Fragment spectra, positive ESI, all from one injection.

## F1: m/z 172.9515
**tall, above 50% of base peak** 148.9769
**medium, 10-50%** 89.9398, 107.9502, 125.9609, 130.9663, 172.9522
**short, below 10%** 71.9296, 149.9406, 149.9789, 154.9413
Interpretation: Reads as inorganic or metal-containing ion. Retention 0.7 min.

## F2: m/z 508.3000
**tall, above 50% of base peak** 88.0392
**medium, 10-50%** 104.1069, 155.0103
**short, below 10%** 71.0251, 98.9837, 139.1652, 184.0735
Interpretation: Ion formula probably C24H47NO8P+. Likely class: Glycerophospholipids. Retention 6.6 min.
Peak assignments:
88.0392 C3H6NO2+
104.1069 C5H14NO+
155.0103 C3H8O5P+
184.0735 C5H15NO4P+

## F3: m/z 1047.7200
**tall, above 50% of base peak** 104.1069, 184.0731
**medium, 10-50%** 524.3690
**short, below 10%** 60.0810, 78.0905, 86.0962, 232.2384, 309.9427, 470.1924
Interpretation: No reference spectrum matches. No formula scored well. Low-mass fragments fit 104.1069 C5H14NO+, 86.0962 C5H12N+. Often a marker: 104.1069 (choline); isomers are possible. Retention 6.8 min.

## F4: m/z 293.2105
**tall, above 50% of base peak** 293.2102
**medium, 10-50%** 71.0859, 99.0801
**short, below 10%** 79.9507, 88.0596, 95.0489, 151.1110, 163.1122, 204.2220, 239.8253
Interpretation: Likely formula C18H28O3 ([M+H]+, ion C18H29O3+). Retention 6.9 min.
Peak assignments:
71.0859 C5H11+
95.0489 C6H7O+
99.0801 C6H11O+
151.1110 C10H15O+
163.1122 C11H15O+
293.2102 C18H29O3+ precursor
Ranked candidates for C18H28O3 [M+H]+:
2-[2,4-bis(2-methylbutan-2-yl)phenoxy]acetic acid, CCC(C)(C)c1ccc(OCC(=O)O)c(C(C)(C)CC)c1: 0.29
not listed: 0.71

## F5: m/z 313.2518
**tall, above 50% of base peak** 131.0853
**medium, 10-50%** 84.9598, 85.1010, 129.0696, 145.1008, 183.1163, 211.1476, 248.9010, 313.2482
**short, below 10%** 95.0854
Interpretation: Ion formula probably C22H33O+. This scan alone may not settle the call. Retention 7.0 min.
Peak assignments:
85.1010 C6H13+
95.0854 C7H11+
129.0696 C10H9+
131.0853 C10H11+
145.1008 C11H13+
183.1163 C14H15+
211.1476 C16H19+

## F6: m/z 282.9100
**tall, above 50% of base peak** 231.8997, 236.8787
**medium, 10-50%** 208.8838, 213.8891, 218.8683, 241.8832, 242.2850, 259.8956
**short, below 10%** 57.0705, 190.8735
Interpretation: Reads as inorganic or metal-containing ion. Retention 9.2 min.

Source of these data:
Species: Mus musculus
Acquired on: Q Exactive
Material: uterus
Extract: methanol-water (1:1)
Method: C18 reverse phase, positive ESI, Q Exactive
Sex: female
Data set: ABX 3D Mouse Plates 17-21
Accession: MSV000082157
